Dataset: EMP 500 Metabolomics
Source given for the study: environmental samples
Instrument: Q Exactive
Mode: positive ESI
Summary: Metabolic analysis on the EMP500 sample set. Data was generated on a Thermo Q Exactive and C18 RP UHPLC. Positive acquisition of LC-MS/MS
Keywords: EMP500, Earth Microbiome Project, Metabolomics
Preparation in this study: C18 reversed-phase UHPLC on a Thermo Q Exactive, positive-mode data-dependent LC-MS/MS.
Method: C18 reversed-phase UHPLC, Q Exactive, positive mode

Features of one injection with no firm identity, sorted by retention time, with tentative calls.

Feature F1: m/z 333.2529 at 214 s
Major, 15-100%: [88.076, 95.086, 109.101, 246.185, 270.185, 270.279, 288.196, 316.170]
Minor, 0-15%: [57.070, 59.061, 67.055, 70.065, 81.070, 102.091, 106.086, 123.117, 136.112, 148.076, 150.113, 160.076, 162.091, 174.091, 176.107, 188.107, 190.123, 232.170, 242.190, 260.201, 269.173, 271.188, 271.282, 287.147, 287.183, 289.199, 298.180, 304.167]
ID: Mass differences fit C2H7N to 288.196, C3H9NO2 to 242.190. Low-mass fragments fit 136.112 C9H14N+, 109.101 C8H13+, 102.091 C5H12NO+, 95.086 C7H11+, 88.076 C4H10NO+, 81.070 C6H9+, 67.055 C5H7+, 57.070 C4H9+. Ranked ion formulas (unconfirmed): C20H33N2O2+ 0.28. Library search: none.

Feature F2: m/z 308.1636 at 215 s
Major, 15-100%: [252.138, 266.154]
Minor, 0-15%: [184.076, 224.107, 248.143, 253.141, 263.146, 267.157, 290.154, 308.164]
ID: Mass differences fit C2H2O to 266.154. Ranked ion formulas (unconfirmed): C20H22NO2+ 0.82; C12H26N3O4S+ 0.12. Top candidate: [M+H]+ of C20H21NO2. Under C20H22NO2+: peaks explained: 290.154 C20H20NO+, 266.154 C18H20NO+, 252.138 C17H18NO+. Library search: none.

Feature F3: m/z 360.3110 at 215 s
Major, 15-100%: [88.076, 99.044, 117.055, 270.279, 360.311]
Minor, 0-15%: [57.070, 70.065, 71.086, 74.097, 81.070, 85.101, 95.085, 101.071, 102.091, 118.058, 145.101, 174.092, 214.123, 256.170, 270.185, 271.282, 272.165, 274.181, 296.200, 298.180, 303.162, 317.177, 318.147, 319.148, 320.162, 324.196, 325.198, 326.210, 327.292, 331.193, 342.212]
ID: Ion formula probably C20H42NO4+. A better scan would help confirm this.
Annotated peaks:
57.070: C4H9+
71.086: C5H11+
99.044: C5H7O2+
117.055: C5H9O3+
270.279: C17H36NO+ (loss of C3H6O3)
360.311: precursor
